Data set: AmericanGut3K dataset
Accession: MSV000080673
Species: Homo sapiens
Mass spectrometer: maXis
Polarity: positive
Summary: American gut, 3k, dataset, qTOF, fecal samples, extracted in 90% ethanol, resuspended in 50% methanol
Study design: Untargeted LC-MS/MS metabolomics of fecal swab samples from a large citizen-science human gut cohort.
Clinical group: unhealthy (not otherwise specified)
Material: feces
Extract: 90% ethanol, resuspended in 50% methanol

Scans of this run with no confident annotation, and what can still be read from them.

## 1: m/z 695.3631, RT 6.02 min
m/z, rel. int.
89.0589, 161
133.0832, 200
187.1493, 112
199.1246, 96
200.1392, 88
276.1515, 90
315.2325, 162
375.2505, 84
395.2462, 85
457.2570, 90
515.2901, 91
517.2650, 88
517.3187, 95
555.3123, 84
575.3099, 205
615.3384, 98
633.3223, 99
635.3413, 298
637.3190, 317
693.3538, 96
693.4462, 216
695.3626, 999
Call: Ion formula probably C36H55O13+. A better scan would help confirm this.

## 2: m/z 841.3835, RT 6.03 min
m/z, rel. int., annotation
117.0744, 33, 
157.1047, 32, C4H14N4NaO+
171.1167, 66, C13H15+
279.2079, 117, 
280.2133, 36, 
339.2306, 26, 
340.2334, 37, 
385.1737, 34, 
459.2428, 66, 
502.2959, 52, 
540.3062, 27, 
661.3124, 26, 
720.3588, 25, 
721.3426, 62, 
779.3785, 41, 
781.3661, 167, 
782.3568, 81, C40H51N6NaO9+•
783.3545, 30, 
824.9873, 25, 
838.4207, 36, 
839.4130, 334, 
841.3824, 999, C41H54N8NaO10+ (precursor)
Call: Ion formula probably C41H54N8NaO10+. A better scan would help confirm this. Estimated probability 0.78.

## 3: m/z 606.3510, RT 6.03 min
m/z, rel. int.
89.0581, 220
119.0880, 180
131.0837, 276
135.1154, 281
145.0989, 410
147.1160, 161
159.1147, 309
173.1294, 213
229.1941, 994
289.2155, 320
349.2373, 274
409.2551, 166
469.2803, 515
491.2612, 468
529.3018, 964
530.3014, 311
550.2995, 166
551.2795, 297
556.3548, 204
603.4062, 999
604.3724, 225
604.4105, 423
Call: Ion formula probably C29H52NO12+. This ion alone may not settle the call.

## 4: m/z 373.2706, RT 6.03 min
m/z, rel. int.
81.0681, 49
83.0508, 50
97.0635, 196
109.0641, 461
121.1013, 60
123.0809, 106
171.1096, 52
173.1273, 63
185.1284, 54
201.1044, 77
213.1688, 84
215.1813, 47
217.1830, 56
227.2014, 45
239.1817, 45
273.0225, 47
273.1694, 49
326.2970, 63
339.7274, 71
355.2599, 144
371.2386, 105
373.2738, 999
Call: Mass differences fit H2O to 355.2599. Low-mass fragments fit 123.0809 C8H11O+, 121.1013 C9H13+.

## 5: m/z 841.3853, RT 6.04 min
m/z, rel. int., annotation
131.0727, 37, C9H9N+•
133.0884, 32, 
145.0997, 28, 
279.2099, 58, C21H27+
280.2126, 24, 
421.2332, 24, 
479.2759, 28, 
481.2635, 26, 
502.2471, 24, 
502.2903, 49, 
503.2964, 24, 
541.2769, 35, 
601.2958, 29, 
719.3544, 24, 
721.3473, 49, 
761.3914, 35, 
779.3892, 31, 
781.3597, 197, C39H50N8NaO8+ loss of C2H4O2
782.3589, 56, C40H51N6NaO9+•
838.5143, 27, 
839.4064, 208, 
841.3841, 999, C41H54N8NaO10+ (precursor)
Call: Ion formula probably C41H54N8NaO10+. A better scan would help confirm this. Estimated probability 0.77.

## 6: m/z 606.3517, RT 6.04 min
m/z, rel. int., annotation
89.0591, 158, C4H9O2+
119.0868, 176, 
131.0874, 206, 
133.0851, 135, C6H13O3+
133.1011, 289, C10H13+
173.1344, 133, 
229.1944, 455, C17H25+
289.2167, 437, C19H29O2+
290.2253, 136, 
349.2319, 127, 
409.2502, 269, 
431.2456, 144, C18H39O11+
469.2749, 239, 
491.2704, 136, C23H41NO10+•
529.3003, 999, C27H45O10+ loss of C2H7NO2
530.3121, 142, 
531.3204, 184, 
549.3033, 198, 
551.2784, 170, 
603.4135, 206, 
604.3756, 160, 
606.3463, 192, C29H52NO12+ (precursor)
Call: Ion formula probably C29H52NO12+. A better scan would help confirm this. Estimated probability 0.64.

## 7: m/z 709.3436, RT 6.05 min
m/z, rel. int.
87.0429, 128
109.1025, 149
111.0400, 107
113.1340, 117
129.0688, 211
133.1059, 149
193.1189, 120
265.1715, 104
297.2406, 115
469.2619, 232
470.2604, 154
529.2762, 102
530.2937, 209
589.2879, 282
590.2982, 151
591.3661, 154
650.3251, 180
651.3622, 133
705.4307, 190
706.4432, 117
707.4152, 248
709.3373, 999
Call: Ion formula probably C34H54NaO14+. A better scan would help confirm this.

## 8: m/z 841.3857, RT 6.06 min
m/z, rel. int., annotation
133.0816, 33, 
187.1438, 25, C9H19N2O2+
233.1949, 28, 
279.2088, 89, 
339.2272, 66, 
340.2353, 29, 
481.2548, 50, 
601.3183, 36, 
661.3124, 52, 
662.3264, 29, 
720.3683, 29, 
721.3359, 78, 
722.3401, 34, 
760.3910, 43, 
761.3900, 26, 
779.3832, 70, C40H52N8NaO7+ loss of CH2O3
781.3607, 197, C39H50N8NaO8+ loss of C2H4O2
782.3678, 47, 
837.4274, 31, 
838.3933, 57, 
839.4049, 330, 
841.3845, 999, C41H54N8NaO10+ (precursor)
Call: Ion formula probably C41H54N8NaO10+. A better scan would help confirm this. Estimated probability 0.74.

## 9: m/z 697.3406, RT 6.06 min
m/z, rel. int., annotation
101.0580, 62, 
102.0656, 61, 
107.0831, 45, 
159.1142, 65, 
173.1317, 78, C13H17+
255.2077, 83, 
395.2556, 53, C24H36NaO3+
397.2321, 51, C23H34NaO4+
455.2881, 77, 
457.2595, 98, 
515.2943, 93, C28H44NaO7+
517.2861, 115, C22H45O13+
575.3228, 70, 
577.2967, 163, 
578.2972, 74, 
635.3333, 144, 
636.3468, 107, C32H53NaO11+•
637.3209, 232, 
638.3212, 56, 
638.3571, 65, 
695.3615, 688, 
697.3408, 999, C33H54NaO14+ (precursor)
Call: Ion formula probably C33H54NaO14+. A better scan would help confirm this. Estimated probability 0.80.

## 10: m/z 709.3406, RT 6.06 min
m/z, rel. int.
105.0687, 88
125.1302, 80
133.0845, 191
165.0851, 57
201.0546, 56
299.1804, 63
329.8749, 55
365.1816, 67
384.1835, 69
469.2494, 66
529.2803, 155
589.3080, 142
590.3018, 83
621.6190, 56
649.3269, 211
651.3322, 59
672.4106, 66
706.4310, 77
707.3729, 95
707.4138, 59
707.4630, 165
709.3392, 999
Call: Ion formula probably C34H54NaO14+. A better scan would help confirm this.

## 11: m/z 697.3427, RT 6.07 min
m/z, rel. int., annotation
89.0601, 31, C4H9O2+
91.0527, 31, 
131.0845, 33, C10H11+
133.0860, 54, C6H13O3+
221.1374, 47, C10H21O5+
255.2057, 36, 
397.2372, 50, 
455.2762, 43, C26H40NaO5+
457.2604, 32, C20H41O11+
458.2636, 34, 
517.2668, 43, 
517.2932, 36, 
575.3176, 88, 
577.2993, 103, 
578.3010, 29, 
635.3398, 114, C32H52NaO11+ loss of CH2O3
636.3287, 35, 
637.3203, 212, 
638.3248, 75, 
639.3790, 26, 
695.3616, 547, 
697.3410, 999, C33H54NaO14+ (precursor)
Call: Ion formula probably C33H54NaO14+. A better scan would help confirm this. Estimated probability 0.79.

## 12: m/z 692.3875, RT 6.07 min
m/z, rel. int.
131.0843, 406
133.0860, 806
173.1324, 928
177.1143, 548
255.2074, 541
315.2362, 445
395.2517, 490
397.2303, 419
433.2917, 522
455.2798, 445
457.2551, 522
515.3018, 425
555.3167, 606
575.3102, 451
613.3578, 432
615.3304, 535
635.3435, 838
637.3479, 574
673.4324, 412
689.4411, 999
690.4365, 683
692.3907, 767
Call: Low-mass fragments fit 173.1324 C13H17+, 133.0860 C6H13O3+. Often a marker: 133.0860 (polyethylene glycol unit); isomers are possible.

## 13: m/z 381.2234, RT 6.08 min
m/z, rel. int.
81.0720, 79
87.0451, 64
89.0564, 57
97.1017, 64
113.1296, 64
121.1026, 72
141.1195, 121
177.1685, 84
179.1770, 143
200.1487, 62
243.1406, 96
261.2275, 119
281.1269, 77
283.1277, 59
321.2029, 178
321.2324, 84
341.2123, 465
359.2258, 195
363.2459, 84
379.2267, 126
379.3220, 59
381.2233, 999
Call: Ion formula probably C19H34NaO6+. A better scan would help confirm this.

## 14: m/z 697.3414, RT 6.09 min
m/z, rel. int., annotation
89.0578, 27, 
131.0856, 28, C10H11+
133.0821, 18, 
177.1115, 30, C8H17O4+
185.1316, 20, C14H17+
199.1495, 20, 
255.2108, 36, C19H27+
397.2374, 43, 
455.2806, 30, 
457.2545, 44, C25H38NaO6+
515.2990, 18, 
517.2752, 40, C27H42NaO8+
575.3195, 27, 
577.2974, 56, 
578.2996, 22, 
635.3420, 62, C32H52NaO11+ loss of CH2O3
637.3210, 123, 
638.3234, 37, 
694.3503, 27, 
694.7794, 28, 
695.3627, 250, 
697.3425, 999, C33H54NaO14+ (precursor)
Call: Ion formula probably C33H54NaO14+. A better scan would help confirm this. Estimated probability 0.81.

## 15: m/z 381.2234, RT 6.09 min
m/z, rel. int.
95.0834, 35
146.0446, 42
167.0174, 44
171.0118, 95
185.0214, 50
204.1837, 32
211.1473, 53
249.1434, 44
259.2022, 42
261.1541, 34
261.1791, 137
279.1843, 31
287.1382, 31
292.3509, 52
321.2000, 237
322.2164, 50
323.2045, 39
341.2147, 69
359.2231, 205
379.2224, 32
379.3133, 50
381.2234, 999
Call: Ion formula probably C19H34NaO6+. A better scan would help confirm this.
